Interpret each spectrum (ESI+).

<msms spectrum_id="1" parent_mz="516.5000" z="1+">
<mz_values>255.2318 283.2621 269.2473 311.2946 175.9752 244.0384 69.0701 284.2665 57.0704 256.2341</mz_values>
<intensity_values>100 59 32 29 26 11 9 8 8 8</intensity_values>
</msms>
Candidate ion formulas, none certain: C31H66NO4+ (57% of fragment height). Under C31H66NO4+: peaks explained: 283.2621 C18H35O2+, 269.2473 C17H33O2+, 255.2318 C16H31O2+, 69.0701 C5H9+, 57.0704 C4H9+. Eluted at 284 s.

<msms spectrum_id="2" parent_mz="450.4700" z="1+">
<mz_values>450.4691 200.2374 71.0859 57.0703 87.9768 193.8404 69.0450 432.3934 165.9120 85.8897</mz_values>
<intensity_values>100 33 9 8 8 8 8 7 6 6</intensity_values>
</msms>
Low-mass fragments fit 71.0859 C5H11+, 69.0450 C3H5N2+, 57.0703 C4H9+. Eluted at 285 s.

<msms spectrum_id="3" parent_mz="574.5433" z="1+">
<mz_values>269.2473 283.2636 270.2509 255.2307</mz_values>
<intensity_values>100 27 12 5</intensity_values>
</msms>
Candidate ion formulas, none certain: C34H72NO5+ (74% of fragment height). Eluted at 285 s.

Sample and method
Acquired on: Q Exactive
Study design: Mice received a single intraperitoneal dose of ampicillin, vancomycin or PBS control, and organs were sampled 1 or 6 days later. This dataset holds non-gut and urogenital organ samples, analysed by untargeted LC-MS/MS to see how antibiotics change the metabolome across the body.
This injection: run type: blank
Title: ABX 3D Mouse Plates 22-28
Tags: 3DMouse
